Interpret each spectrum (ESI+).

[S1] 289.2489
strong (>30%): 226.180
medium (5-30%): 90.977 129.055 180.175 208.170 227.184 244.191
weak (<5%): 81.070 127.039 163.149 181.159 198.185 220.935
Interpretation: Tentative composition C15H33N2O3+. (p = 0.61). tR 3.6 min.
Peak formulas, by exact mass: m/z 129.055 C6H9O3+; m/z 180.175 C12H22N+; m/z 208.170 C13H22NO+ (C2H11NO2 lost); m/z 226.180 C13H24NO2+ (C2H9NO lost); m/z 244.191 C13H26NO3+ (C2H7N lost)

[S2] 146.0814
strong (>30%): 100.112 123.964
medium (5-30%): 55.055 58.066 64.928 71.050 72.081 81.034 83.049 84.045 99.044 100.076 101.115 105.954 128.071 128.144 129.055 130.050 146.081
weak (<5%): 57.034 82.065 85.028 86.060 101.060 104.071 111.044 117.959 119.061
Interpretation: Tentative composition C6H12NO3+. Some main peaks are unassigned, so the spectrum may be mixed. tR 3.8 min.

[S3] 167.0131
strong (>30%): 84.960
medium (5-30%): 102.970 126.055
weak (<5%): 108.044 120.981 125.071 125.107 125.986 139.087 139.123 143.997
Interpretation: Probably not a sample metabolite as such: calcium adduct ion, CaC5H7N2O2+. (p = 0.65). tR 3.9 min.

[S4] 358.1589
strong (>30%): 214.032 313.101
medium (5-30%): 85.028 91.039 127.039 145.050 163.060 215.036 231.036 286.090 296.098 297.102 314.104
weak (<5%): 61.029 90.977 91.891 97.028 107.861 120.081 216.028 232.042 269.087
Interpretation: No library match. Tentative formulas, best first: C19H24N3O2S+, score 0.53. Top candidate: [M+H]+ of C19H23N3O2S. If C19H24N3O2S+: fragments: 313.101 C17H17N2O2S+, 286.090 C16H16NO2S+, 214.032 C12H8NOS+, 85.028 C4H5O2+. Losses from the precursor: C2H7N to 313.101. tR 3.9 min.

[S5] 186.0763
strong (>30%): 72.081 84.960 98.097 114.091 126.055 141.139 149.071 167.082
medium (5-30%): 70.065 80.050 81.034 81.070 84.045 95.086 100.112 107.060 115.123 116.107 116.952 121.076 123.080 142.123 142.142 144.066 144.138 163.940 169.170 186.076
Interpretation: Tentative composition C8H12NO4+. tR 3.8 min.

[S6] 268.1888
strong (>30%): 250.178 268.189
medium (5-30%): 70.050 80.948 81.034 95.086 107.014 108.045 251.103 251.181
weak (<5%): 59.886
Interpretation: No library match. No confident formula. Losses from the precursor: H2O to 250.178. tR 4.0 min.

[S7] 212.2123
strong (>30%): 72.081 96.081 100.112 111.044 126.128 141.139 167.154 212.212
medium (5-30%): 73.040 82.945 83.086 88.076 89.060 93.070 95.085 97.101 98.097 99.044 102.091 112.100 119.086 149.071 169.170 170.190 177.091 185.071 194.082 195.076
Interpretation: C12H26N3+; most likely C12H25N3 as [M+H]+. No structure assigned. A better scan would help confirm this. (p = 0.82). tR 3.8 min.
Peak formulas, by exact mass: m/z 72.081 C4H10N+; m/z 83.086 C6H11+; m/z 93.070 C7H9+; m/z 95.085 C7H11+; m/z 96.081 C6H10N+; m/z 97.101 C7H13+; m/z 98.097 C6H12N+; m/z 100.112 C6H14N+; m/z 126.128 C8H16N+ (C4H10N2 lost); m/z 141.139 C8H17N2+ (C4H9N lost); m/z 167.154 C10H19N2+ (C2H7N lost); m/z 169.170 C10H21N2+ (C2H5N lost); m/z 170.190 C11H24N+ (CH2N2 lost); m/z 212.212 C12H26N3+ (precursor)

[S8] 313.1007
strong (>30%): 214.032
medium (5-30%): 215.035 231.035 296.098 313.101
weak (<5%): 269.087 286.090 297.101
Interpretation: Tentative composition C17H17N2O2S+. (p = 0.67). tR 3.9 min.
Peak formulas, by exact mass: m/z 214.032 C12H8NOS+ (C5H9NO lost); m/z 296.098 C17H16N2OS+•; m/z 313.101 C17H17N2O2S+ (precursor)

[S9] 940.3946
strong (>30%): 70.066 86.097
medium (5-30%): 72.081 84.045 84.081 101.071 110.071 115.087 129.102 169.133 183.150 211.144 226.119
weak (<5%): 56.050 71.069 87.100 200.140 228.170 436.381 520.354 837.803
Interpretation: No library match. No confident formula. By mass alone: 169.133 C9H17N2O+, 129.102 C6H13N2O+, 115.087 C5H11N2O+, 110.071 C5H8N3+, 101.071 C4H9N2O+, 86.097 C5H12N+, 84.081 C5H10N+, 84.045 C4H6NO+, 72.081 C4H10N+, 70.066 C4H8N+. Possible markers: 86.097 (leucine or isoleucine immonium), 84.045 (glutamate or glutamine fragment), 70.066 (proline immonium). tR 3.9 min.

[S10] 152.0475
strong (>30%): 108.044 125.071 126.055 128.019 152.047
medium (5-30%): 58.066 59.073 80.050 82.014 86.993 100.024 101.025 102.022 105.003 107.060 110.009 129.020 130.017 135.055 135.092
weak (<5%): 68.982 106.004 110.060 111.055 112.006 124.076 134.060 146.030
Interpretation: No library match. No confident formula. By mass alone: 108.044 C6H6NO+, 80.050 C5H6N+, 58.066 C3H8N+. tR 3.8 min.

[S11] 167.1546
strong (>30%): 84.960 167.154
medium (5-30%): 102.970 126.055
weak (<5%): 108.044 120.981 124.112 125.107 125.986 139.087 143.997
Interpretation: Tentative composition C10H19N2+. Another ion of the same compound would help confirm this. Some main peaks are unassigned, so the spectrum may be mixed. tR 3.9 min.

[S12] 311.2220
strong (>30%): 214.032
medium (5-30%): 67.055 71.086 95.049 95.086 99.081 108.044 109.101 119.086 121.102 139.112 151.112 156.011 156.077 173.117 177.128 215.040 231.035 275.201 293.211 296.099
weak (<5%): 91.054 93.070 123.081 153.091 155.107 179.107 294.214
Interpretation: Tentative composition C18H31O4+. Some main peaks are unassigned, so the spectrum may be mixed. tR 3.9 min.

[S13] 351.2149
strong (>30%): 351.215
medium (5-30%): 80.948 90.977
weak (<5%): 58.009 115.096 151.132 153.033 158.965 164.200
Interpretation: Tentative composition C18H32NaO5+. Another ion of the same compound would help confirm this. tR 3.9 min.

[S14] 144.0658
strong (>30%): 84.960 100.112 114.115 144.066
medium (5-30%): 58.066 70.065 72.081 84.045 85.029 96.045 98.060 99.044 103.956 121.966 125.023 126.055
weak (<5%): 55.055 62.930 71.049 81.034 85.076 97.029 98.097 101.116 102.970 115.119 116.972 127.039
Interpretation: Composition C6H10NO3+; not identified further. Another ion of the same compound would help confirm this. Some main peaks are unassigned, so the spectrum may be mixed. tR 3.8 min.

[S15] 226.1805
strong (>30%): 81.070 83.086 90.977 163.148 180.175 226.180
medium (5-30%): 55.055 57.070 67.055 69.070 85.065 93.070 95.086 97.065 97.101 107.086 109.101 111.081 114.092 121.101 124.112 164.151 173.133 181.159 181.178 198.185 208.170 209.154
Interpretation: Tentative composition C13H24NO2+. (p = 0.88). tR 3.6 min.
Peak formulas, by exact mass: m/z 55.055 C4H7+; m/z 57.070 C4H9+; m/z 67.055 C5H7+; m/z 69.070 C5H9+; m/z 81.070 C6H9+; m/z 83.086 C6H11+; m/z 85.065 C5H9O+; m/z 93.070 C7H9+; m/z 95.086 C7H11+; m/z 97.065 C6H9O+; m/z 97.101 C7H13+; m/z 107.086 C8H11+; m/z 109.101 C8H13+; m/z 111.081 C7H11O+; m/z 114.092 C6H12NO+; m/z 121.101 C9H13+; m/z 124.112 C8H14N+; m/z 163.148 C12H19+ (CH5NO2 lost); m/z 173.133 C13H17+ (2 H2O + NH3 lost); m/z 180.175 C12H22N+ (CH2O2 lost); m/z 181.159 C12H21O+ (CH3NO lost); m/z 198.185 C12H24NO+ (CO lost); m/z 208.170 C13H22NO+ (H2O lost); m/z 209.154 C13H21O2+ (NH3 lost); m/z 226.180 C13H24NO2+ (precursor)

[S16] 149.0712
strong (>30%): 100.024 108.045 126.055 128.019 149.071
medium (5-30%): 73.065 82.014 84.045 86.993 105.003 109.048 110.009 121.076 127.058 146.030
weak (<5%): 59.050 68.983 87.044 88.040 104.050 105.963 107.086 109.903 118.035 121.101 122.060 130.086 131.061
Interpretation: Composition C8H9N2O+; not identified further. A better scan would help confirm this. Some main peaks are unassigned, so the spectrum may be mixed. tR 3.6 min.

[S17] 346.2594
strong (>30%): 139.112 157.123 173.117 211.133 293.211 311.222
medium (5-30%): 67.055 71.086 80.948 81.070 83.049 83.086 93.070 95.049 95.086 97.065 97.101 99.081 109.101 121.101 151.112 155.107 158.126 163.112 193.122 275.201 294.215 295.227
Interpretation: Tentative composition C18H36NO5+. (p = 0.86). tR 3.9 min.
Peak formulas, by exact mass: m/z 67.055 C5H7+; m/z 71.086 C5H11+; m/z 81.070 C6H9+; m/z 83.049 C5H7O+; m/z 83.086 C6H11+; m/z 93.070 C7H9+; m/z 95.049 C6H7O+; m/z 95.086 C7H11+; m/z 97.065 C6H9O+; m/z 97.101 C7H13+; m/z 99.081 C6H11O+; m/z 109.101 C8H13+; m/z 121.101 C9H13+; m/z 139.112 C9H15O+; m/z 151.112 C10H15O+; m/z 155.107 C9H15O2+; m/z 157.123 C9H17O2+; m/z 163.112 C11H15O+; m/z 173.117 C9H17O3+; m/z 275.201 C18H27O2+ (H9NO3 lost); m/z 293.211 C18H29O3+ (2 H2O + NH3 lost); m/z 311.222 C18H31O4+ (H2O + NH3 lost)

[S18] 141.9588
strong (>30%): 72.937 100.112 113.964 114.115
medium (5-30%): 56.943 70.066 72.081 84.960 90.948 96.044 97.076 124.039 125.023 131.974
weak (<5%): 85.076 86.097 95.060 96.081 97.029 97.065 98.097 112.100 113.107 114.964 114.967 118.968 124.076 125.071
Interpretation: Likely inorganic or metal-containing ion. (p = 0.80). tR 4.0 min.

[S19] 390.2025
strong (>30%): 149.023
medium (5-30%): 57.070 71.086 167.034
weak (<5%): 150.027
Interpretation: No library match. No confident formula. By mass alone: 71.086 C5H11+, 57.070 C4H9+. tR 3.7 min.

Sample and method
Sample origin: Homo sapiens
Mass spectrometer: Q Exactive
Study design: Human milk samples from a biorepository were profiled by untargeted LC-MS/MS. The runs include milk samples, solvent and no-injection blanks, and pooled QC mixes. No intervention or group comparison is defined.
Run details: material: human milk
MassIVE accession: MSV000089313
